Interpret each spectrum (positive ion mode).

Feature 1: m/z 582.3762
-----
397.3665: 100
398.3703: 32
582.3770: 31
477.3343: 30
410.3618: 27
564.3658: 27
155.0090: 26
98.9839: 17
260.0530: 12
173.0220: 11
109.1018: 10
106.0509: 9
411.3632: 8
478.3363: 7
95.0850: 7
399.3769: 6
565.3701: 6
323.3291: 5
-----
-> Probably LPS 22:0, C28H56NO9P, as [M+H]+. Eluted at 588 s.
Fragment ions: 582.3770 precursor | 564.3658 C28H55NO8P+ (loss of H2O) | 477.3343 C25H50O6P+ (loss of C3H7NO3) | 410.3618 C25H48NO3+ (loss of C3H9O6P) | 397.3665 C25H49O3+ (loss of C3H8NO6P) | 323.3291 C22H43O+ | 260.0530 C6H15NO8P+ | 109.1018 C8H13+ | 98.9839 H4O4P+ | 95.0850 C7H11+

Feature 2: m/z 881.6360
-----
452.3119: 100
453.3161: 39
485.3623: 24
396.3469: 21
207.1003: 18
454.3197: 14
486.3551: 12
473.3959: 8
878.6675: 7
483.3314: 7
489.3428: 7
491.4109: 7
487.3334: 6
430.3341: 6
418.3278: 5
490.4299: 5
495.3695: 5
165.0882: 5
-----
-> Tentative composition C54H86N2NaO6+. Another ion of the same compound would help confirm this. Eluted at 603 s.
Fragment ions: 489.3428 C30H46N2NaO2+ | 485.3623 C31H49O4+ | 452.3119 C27H43NNaO3+ | 418.3278 C24H45NNaO3+ | 396.3469 C24H46NO3+ | 207.1003 C12H15O3+ | 165.0882 C8H14NaO2+

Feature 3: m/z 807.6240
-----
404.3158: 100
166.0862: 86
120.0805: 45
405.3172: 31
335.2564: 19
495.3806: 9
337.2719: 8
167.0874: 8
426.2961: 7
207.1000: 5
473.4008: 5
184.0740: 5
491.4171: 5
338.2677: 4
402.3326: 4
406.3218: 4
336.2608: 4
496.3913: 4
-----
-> Likely Phe-C16:0, CCCCCCCCCCCCCCCC(=O)NC(Cc1ccccc1)C(=O)O or a close isomer (C25H41NO3, [2M+H]+). Another ion of the same compound would help confirm this. Eluted at 592 s.
Fragment ions: 404.3158 C25H42NO3+ | 338.2677 C20H36NO3+ | 337.2719 C21H37O3+ | 335.2564 C21H35O3+ | 166.0862 C9H12NO2+ | 120.0805 C8H10N+

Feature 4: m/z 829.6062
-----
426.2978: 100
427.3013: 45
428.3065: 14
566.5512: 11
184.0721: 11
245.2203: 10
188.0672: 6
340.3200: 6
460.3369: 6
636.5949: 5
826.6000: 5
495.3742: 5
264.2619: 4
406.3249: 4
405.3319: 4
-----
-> Likely Phe-C16:0, CCCCCCCCCCCCCCCC(=O)NC(Cc1ccccc1)C(=O)O or a close isomer (C25H41NO3, [2M+Na]+). Another ion of the same compound would help confirm this. Eluted at 592 s.
Fragment ions: 566.5512 C36H72NO3+ | 495.3742 C26H52N2NaO5+ | 460.3369 C26H47NNaO4+ | 340.3200 C21H42NO2+ | 188.0672 C9H11NNaO2+ | 184.0721 C10H11NNaO+

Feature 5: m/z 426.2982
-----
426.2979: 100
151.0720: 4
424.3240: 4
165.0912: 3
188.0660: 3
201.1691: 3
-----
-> Composition C25H41NNaO3+; not identified further. Another ion of the same compound would help confirm this. Eluted at 591 s.

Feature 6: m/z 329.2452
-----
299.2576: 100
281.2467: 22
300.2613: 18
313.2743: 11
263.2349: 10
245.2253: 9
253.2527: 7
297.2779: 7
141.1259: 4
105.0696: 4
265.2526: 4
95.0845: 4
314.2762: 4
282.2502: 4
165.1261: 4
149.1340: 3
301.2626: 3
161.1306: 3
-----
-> Composition C20H34NaO2+; not identified further. Another ion of the same compound would help confirm this. Much of the strong signal is not assigned to this ion. Eluted at 588 s.

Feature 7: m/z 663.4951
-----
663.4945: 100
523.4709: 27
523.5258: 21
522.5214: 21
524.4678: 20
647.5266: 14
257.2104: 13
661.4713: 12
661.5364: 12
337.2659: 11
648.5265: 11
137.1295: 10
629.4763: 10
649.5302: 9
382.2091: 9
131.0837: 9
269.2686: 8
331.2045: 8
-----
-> Tentative composition C36H72O8P+. Eluted at 598 s.

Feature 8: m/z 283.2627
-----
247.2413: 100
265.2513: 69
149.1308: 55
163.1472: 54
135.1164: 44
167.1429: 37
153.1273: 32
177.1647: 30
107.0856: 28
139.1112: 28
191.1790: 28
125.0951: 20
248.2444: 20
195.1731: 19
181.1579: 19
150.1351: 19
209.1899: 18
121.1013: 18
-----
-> Ion C18H35O2+, likely [M+H]+ of C18H34O2; structure open. Eluted at 606 s.
Fragment ions: 265.2513 C18H33O+ (loss of H2O) | 247.2413 C18H31+ (loss of 2 H2O) | 209.1899 C14H25O+ (loss of C4H10O) | 195.1731 C13H23O+ (loss of C5H12O) | 181.1579 C12H21O+ (loss of C6H14O) | 167.1429 C11H19O+ (loss of C7H16O) | 153.1273 C10H17O+ (loss of C8H18O) | 139.1112 C9H15O+ (loss of C9H20O) | 135.1164 C10H15+ (loss of C8H20O2) | 125.0951 C8H13O+ (loss of C10H22O) | 121.1013 C9H13+ (loss of C9H22O2) | 107.0856 C8H11+ (loss of C10H24O2)

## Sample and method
Source: Homo sapiens
Instrument: maXis
Study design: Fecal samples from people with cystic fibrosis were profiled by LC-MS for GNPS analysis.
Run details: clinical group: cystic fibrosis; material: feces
Dataset: CF Fecal study
MassIVE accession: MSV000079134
